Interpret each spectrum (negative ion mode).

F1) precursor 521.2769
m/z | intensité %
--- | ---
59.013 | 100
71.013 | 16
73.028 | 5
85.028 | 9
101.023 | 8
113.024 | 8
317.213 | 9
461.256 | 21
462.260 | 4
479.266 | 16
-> Neutral losses: C2H2O to 479.266, C2H4O2 to 461.256. Formula candidates: C29H37N4O5- 0.13. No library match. CE 27.5.

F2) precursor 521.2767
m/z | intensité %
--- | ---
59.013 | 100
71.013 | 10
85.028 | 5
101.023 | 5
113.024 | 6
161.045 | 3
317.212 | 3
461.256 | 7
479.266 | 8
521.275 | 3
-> Tentative composition C28H41O9-. CE 27.5.

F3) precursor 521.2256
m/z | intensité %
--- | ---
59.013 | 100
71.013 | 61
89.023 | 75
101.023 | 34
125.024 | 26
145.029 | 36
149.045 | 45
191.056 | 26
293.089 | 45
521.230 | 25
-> Formula candidates: C24H33N4O9- 0.12. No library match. CE 27.5.

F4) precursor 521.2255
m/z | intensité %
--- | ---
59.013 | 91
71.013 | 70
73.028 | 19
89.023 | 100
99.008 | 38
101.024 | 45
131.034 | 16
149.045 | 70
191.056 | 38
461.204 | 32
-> Formula candidates: C24H33N4O9- 0.12. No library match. CE 27.5.

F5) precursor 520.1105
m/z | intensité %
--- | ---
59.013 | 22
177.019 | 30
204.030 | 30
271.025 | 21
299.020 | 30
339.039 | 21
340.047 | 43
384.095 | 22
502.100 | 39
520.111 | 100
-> Likely formula C23H23NO13 ([M-H]-, ion C23H22NO13-). CE 27.5.
Peak assignments: 177.019 = C9H5O4- | 204.030 = C10H6NO4- | 339.039 = C17H9NO7-• | 340.047 = C17H10NO7- | 384.095 = C16H18NO10- | 502.100 = C23H20NO12- (H2O lost) | 520.111 = C23H22NO13- (precursor)

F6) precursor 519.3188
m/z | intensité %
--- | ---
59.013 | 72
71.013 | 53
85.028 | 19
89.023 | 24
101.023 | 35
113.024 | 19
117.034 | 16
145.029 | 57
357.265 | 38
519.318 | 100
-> Formula candidates: C27H43N4O6- 0.15. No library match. CE 27.5.

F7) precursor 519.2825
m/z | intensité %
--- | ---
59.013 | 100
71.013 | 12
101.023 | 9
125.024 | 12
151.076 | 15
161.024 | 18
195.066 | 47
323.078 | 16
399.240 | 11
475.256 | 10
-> Formula candidates: C26H39N4O7- 0.15. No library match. CE 27.5.

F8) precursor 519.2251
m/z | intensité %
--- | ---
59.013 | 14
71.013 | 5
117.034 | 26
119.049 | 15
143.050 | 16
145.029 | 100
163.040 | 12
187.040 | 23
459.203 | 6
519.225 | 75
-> Formula candidates: C28H31N4O6- 0.16. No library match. CE 27.5.

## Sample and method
Species named by the depositors: Solidago canadensis
MS platform: Q Exactive
Dataset: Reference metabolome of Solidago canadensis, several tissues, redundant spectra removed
